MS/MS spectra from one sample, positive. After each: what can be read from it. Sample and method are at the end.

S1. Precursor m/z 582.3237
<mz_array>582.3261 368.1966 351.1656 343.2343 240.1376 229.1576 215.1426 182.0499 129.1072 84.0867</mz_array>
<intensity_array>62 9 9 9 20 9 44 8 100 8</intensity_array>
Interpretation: Likely formula C26H43N7O8 ([M+H]+, ion C26H44N7O8+). Elutes at 1.7 min.

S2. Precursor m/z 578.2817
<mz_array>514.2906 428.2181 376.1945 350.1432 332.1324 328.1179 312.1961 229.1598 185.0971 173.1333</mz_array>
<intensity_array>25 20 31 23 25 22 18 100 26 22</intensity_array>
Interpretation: Tentative composition C24H44N5O9S+. This scan alone may not settle the call. Elutes at 2.5 min.

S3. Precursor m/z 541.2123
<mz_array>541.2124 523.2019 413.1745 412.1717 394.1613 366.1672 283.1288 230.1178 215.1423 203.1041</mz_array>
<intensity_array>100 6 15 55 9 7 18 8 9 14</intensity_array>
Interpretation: Losses from the precursor: H2O to 523.2019, C5H7NO3 to 412.1717. Tentative composition C21H34N4NaO11+. Elutes at 1.4 min.

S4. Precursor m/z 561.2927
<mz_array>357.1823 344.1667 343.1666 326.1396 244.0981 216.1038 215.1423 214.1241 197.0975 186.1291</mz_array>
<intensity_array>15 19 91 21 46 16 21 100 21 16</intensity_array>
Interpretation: Tentative composition C23H41N6O10+. This scan alone may not settle the call. Elutes at 2.6 min.

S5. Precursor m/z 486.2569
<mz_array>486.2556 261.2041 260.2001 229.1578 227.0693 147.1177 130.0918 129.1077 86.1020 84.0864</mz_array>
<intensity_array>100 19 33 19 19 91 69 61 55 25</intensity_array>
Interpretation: Tentative composition C21H36N5O8+. This scan alone may not settle the call. Elutes at 1.4 min.

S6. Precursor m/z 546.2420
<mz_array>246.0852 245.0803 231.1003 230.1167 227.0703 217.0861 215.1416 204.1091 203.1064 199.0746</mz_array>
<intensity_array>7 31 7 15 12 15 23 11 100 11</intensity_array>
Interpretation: Fragment formulas: 230.1167 C14H16NO2+, 217.0861 C13H13O3+, 203.1064 C13H15O2+. Likely formula C22H35N5O11 ([M+H]+, ion C22H36N5O11+). Elutes at 1.4 min.
Chance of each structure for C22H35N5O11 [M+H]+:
  0.13 CC(C)C(NC(=O)C(CCC(=O)O)NC(=O)C(N)CC(=O)O)C(=O)N1CCCC1C(=O)NC(CO)C(=O)O (in silico)
  0.04 CC(C)C(NC(=O)C(CC(=O)O)NC(=O)C(N)CCC(=O)O)C(=O)N1CCCC1C(=O)NC(CO)C(=O)O (in silico)
  0.83 none of these

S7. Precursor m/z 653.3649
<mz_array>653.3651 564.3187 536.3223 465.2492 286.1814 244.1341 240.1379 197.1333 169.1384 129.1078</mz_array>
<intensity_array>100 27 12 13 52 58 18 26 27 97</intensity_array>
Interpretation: Fragments: 564.3187 C26H42N7O7+, 240.1379 C16H18NO+, 197.1333 C15H17+. Likely formula C29H48N8O9 ([M+H]+, ion C29H49N8O9+). Elutes at 2.5 min.
Chance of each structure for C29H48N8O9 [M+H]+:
  0.14 CC(NC(=O)C(NC(=O)C1CCCN1C(=O)C(CCCCN)NC(=O)C(CCC(N)=O)NC(=O)C1CCC(=O)N1)C(C)C)C(=O)O (in silico)
  0.86 none of these

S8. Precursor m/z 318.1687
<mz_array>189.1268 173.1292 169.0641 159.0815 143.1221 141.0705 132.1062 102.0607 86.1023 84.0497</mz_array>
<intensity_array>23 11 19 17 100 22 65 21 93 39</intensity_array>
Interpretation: Losses from the precursor: C5H7NO3 to 189.1268. Tentative composition C13H24N3O6+. The call may need more than this one scan. Some main peaks are unassigned, so the spectrum may be mixed. Elutes at 1.8 min.

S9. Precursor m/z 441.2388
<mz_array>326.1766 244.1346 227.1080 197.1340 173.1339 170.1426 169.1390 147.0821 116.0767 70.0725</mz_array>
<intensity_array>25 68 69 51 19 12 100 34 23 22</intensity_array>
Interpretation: Tentative composition C20H33N4O7+. The call may need more than this one scan. Elutes at 2.5 min.

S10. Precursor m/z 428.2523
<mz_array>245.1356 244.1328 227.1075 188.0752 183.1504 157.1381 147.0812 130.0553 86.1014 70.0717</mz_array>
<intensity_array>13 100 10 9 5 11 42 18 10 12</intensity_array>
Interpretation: Assigned ions: 227.1075 C15H15O2+, 183.1504 C10H19N2O+, 147.0812 C10H11O+. Tentative composition C19H34N5O6+. Elutes at 1.3 min.
Chance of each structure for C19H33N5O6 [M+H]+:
  0.09 CCC(C)C(NC(=O)C(C)N)C(=O)N1CCCC1C(=O)NC(CCC(N)=O)C(=O)O (in silico)
  0.04 CC(C)CC(NC(=O)C(C)N)C(=O)N1CCCC1C(=O)NC(CCC(N)=O)C(=O)O (in silico)
  0.87 none of these

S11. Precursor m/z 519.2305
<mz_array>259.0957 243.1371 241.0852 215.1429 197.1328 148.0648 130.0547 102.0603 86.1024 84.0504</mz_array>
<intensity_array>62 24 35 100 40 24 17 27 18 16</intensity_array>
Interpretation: Likely formula C21H34N4O11 ([M+H]+, ion C21H35N4O11+). This scan alone may not settle the call. Elutes at 1.3 min.
Chance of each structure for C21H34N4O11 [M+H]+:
  0.13 CC(C)CC(NC(=O)C(N)CCC(=O)O)C(=O)NC(CCC(=O)O)C(=O)NC(CCC(=O)O)C(=O)O (in silico)
  0.87 none of these

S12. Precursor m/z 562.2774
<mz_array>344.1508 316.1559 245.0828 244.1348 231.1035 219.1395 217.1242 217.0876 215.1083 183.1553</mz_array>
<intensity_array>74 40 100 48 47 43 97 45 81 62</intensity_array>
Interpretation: Likely formula C23H39N5O11 ([M+H]+, ion C23H40N5O11+). This scan alone may not settle the call. Elutes at 2.6 min.

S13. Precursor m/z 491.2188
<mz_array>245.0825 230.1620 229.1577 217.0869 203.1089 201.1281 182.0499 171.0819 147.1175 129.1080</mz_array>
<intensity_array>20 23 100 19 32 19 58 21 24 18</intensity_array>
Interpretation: Likely formula C20H34N4O8S ([M+H]+, ion C20H35N4O8S+). This scan alone may not settle the call. Elutes at 1.7 min.

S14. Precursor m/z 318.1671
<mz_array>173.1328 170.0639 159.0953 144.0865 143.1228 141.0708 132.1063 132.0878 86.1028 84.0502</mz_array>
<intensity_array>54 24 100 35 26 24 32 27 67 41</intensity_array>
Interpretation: Tentative composition C13H24N3O6+. The call may need more than this one scan. Some main peaks are unassigned, so the spectrum may be mixed. Elutes at 1.3 min.

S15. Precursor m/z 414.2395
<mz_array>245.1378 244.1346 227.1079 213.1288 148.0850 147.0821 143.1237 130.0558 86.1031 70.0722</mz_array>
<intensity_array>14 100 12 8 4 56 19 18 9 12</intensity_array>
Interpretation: Likely formula C18H31N5O6 ([M+H]+, ion C18H32N5O6+). This scan alone may not settle the call. Elutes at 2.6 min.
Chance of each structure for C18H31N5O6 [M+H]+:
  0.09 CCC(C)C(NC(=O)CN)C(=O)N1CCCC1C(=O)NC(CCC(N)=O)C(=O)O (in silico)
  0.04 CC(C)CC(NC(=O)CN)C(=O)N1CCCC1C(=O)NC(CCC(N)=O)C(=O)O (in silico)
  0.87 none of these

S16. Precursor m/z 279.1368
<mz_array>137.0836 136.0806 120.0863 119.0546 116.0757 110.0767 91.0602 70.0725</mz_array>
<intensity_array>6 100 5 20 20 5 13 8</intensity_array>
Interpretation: Composition C14H19N2O4+; not identified further. This scan alone may not settle the call. Some main peaks are unassigned, so the spectrum may be mixed. Elutes at 1.2 min.

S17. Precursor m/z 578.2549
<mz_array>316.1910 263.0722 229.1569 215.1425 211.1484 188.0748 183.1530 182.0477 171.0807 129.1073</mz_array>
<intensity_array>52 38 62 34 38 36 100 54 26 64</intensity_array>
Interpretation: Tentative composition C23H40N5O10S+. This scan alone may not settle the call. Elutes at 2.0 min.

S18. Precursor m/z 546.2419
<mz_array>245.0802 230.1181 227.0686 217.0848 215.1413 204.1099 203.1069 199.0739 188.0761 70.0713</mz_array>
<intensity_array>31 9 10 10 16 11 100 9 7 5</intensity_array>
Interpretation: Fragments: 230.1181 C14H16NO2+, 203.1069 C13H15O2+, 188.0761 C5H10N5O3+. Likely formula C22H35N5O11 ([M+H]+, ion C22H36N5O11+). Elutes at 2.0 min.
Chance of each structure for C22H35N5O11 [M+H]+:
  0.13 CC(C)C(NC(=O)C(CCC(=O)O)NC(=O)C(N)CC(=O)O)C(=O)N1CCCC1C(=O)NC(CO)C(=O)O (in silico)
  0.04 CC(C)C(NC(=O)C(CC(=O)O)NC(=O)C(N)CCC(=O)O)C(=O)N1CCCC1C(=O)NC(CO)C(=O)O (in silico)
  0.83 none of these

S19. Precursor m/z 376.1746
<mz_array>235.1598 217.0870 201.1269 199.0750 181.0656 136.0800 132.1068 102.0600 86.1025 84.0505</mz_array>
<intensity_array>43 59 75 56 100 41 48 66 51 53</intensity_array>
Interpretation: Unassigned. Elutes at 1.3 min.

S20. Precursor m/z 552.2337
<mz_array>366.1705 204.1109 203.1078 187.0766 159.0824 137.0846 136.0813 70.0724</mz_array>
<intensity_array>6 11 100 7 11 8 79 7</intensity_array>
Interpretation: Tentative composition C24H34N5O10+. This scan alone may not settle the call. Elutes at 2.5 min.

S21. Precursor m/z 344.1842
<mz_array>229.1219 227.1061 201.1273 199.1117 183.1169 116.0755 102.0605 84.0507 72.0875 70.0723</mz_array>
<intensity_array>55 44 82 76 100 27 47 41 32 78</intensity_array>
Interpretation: Tentative composition C15H26N3O6+. The call may need more than this one scan. Elutes at 1.2 min.
Chance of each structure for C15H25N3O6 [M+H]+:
  0.40 Val-Glu-Pro, CC(C)C(N)C(=O)NC(CCC(=O)O)C(=O)N1CCCC1C(=O)O
  0.04 Glu-Val-Pro, CC(C)C(NC(=O)C(N)CCC(=O)O)C(=O)N1CCCC1C(=O)O
  0.56 none of these

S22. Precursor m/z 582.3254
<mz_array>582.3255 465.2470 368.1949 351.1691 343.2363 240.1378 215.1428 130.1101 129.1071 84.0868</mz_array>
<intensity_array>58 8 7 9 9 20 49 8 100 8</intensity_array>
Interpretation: Likely formula C26H43N7O8 ([M+H]+, ion C26H44N7O8+). Elutes at 1.2 min.

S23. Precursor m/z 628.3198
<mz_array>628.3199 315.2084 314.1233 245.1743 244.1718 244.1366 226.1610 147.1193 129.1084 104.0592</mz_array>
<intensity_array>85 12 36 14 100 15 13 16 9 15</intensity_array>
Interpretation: Tentative composition C27H46N7O8S+. This scan alone may not settle the call. Elutes at 2.7 min.

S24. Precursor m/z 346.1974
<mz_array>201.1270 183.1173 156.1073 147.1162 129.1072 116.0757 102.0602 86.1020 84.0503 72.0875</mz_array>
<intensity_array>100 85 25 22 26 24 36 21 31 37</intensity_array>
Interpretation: Fragments: 201.1270 C14H17O+, 183.1173 C14H15+. Tentative composition C15H28N3O6+. Some main peaks are unassigned, so the spectrum may be mixed. Elutes at 1.3 min.

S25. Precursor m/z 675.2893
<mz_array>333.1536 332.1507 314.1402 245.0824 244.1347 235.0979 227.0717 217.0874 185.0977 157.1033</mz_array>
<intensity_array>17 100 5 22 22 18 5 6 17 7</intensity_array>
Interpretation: Likely formula C27H42N6O14 ([M+H]+, ion C27H43N6O14+). Class: Polypeptides. This scan alone may not settle the call. Elutes at 2.6 min.

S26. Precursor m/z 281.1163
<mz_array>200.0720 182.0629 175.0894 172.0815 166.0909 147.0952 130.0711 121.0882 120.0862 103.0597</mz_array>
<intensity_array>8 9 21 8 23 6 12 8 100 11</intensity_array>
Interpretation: Likely Asp-Phe, NC(CC(=O)O)C(=O)NC(Cc1ccccc1)C(=O)O or a close isomer (C13H16N2O5, [M+H]+). Elutes at 2.0 min.

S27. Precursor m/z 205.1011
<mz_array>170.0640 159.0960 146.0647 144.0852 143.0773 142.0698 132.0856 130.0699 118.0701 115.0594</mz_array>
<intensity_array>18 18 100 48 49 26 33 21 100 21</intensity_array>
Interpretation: Losses from the precursor: H2O + NH3 to 170.0640, CH2O2 to 159.0960, C2H5NO2 to 130.0699. Formula candidates: C8H17N2O2S+ 0.89. The first would be C8H16N2O2S as [M+H]+. Assuming C8H17N2O2S+: fragments: 146.0647 C6H12NOS+, 118.0701 C5H12NS+. Elutes at 1.9 min.

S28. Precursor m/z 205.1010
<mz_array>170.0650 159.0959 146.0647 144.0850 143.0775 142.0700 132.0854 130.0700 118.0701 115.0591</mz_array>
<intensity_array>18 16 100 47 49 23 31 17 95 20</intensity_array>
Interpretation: Losses from the precursor: H2O + NH3 to 170.0650, CH2O2 to 159.0959, C2H5NO2 to 130.0700. Formula candidates: C8H17N2O2S+ 0.90. The first would be C8H16N2O2S as [M+H]+. Assuming C8H17N2O2S+: main product ions: 146.0647 C6H12NOS+, 144.0850 C7H14NS+, 142.0700 C7H12NS+, 132.0854 C6H14NS+, 118.0701 C5H12NS+, 115.0591 C6H11S+. Elutes at 1.2 min.

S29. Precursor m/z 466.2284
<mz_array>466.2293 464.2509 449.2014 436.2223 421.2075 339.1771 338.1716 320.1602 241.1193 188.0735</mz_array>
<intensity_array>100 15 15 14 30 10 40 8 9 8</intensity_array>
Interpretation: Losses from the precursor: NH3 to 449.2014, CH3NO to 421.2075. Assigned ions: 449.2014 C19H30N4NaO7+, 421.2075 C18H30N4NaO6+. Likely formula C19H33N5O7 ([M+Na]+, ion C19H33N5NaO7+). Elutes at 2.2 min.

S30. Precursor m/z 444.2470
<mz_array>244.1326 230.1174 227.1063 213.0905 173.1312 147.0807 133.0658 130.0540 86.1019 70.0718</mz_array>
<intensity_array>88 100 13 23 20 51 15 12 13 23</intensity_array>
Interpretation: Likely formula C19H33N5O7 ([M+H]+, ion C19H34N5O7+). This scan alone may not settle the call. Elutes at 1.7 min.
Chance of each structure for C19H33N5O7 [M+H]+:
  0.11 CCC(C)C(NC(=O)C(N)CO)C(=O)N1CCCC1C(=O)NC(CCC(N)=O)C(=O)O (in silico)
  0.06 CC(C)CC(NC(=O)C(N)CO)C(=O)N1CCCC1C(=O)NC(CCC(N)=O)C(=O)O (in silico)
  0.83 none of these

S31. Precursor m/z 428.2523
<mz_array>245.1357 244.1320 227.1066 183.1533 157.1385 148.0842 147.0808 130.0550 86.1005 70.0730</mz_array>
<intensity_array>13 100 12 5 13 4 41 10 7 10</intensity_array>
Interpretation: Main product ions: 227.1066 C15H15O2+, 147.0808 C10H11O+. Tentative composition C19H34N5O6+. Elutes at 1.8 min.
Chance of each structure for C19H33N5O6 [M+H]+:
  0.09 CCC(C)C(NC(=O)C(C)N)C(=O)N1CCCC1C(=O)NC(CCC(N)=O)C(=O)O (in silico)
  0.04 CC(C)CC(NC(=O)C(C)N)C(=O)N1CCCC1C(=O)NC(CCC(N)=O)C(=O)O (in silico)
  0.87 none of these

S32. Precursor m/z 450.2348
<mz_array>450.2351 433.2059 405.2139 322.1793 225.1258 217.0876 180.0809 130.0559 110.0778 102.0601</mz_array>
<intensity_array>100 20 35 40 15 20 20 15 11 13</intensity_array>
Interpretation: Losses from the precursor: NH3 to 433.2059, CH3NO to 405.2139. Likely formula C19H33N5O6 ([M+Na]+, ion C19H33N5NaO6+). This scan alone may not settle the call. Elutes at 2.3 min.

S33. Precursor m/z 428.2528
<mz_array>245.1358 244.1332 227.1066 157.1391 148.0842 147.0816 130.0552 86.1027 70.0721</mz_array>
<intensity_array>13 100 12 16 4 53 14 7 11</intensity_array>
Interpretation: Fragments: 227.1066 C15H15O2+, 147.0816 C10H11O+. Tentative composition C19H34N5O6+. Elutes at 2.4 min.
Chance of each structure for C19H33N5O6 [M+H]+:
  0.09 CCC(C)C(NC(=O)C(C)N)C(=O)N1CCCC1C(=O)NC(CCC(N)=O)C(=O)O (in silico)
  0.04 CC(C)CC(NC(=O)C(C)N)C(=O)N1CCCC1C(=O)NC(CCC(N)=O)C(=O)O (in silico)
  0.87 none of these

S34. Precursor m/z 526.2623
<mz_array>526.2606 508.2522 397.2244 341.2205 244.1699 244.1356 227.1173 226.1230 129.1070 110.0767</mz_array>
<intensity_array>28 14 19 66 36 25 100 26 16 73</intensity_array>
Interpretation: Losses from the precursor: H2O to 508.2522. Peaks explained: 508.2522 C22H34N7O7+, 244.1699 C16H22NO+, 227.1173 C14H15N2O+, 226.1230 C15H16NO+. Tentatively CC(C)CC(NC(=O)CNC(=O)C(N)CCC(=O)O)C(=O)NC(Cc1cnc[nH]1)C(=O)NC(C)C(=O)O or a related isomer (C22H35N7O8, [M+H]+). Class: Polypeptides. Elutes at 1.6 min.
Chance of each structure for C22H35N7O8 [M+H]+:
  0.23 CC(C)CC(NC(=O)CNC(=O)C(N)CCC(=O)O)C(=O)NC(Cc1cnc[nH]1)C(=O)NC(C)C(=O)O
  0.03 CCC(C)C(NC(=O)CNC(=O)C(N)CCC(=O)O)C(=O)NC(Cc1cnc[nH]1)C(=O)NC(C)C(=O)O (in silico)
  0.74 none of these

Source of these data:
Sample origin: Staphylococcus aureus
Acquired on: maXis
Preparation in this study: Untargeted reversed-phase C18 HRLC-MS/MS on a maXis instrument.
Sample metadata: medium: RPMI; method: RP-C18 untargeted LC-MS/MS, maXis
Study: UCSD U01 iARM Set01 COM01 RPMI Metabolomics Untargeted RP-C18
Keywords: UCSD U01
MassIVE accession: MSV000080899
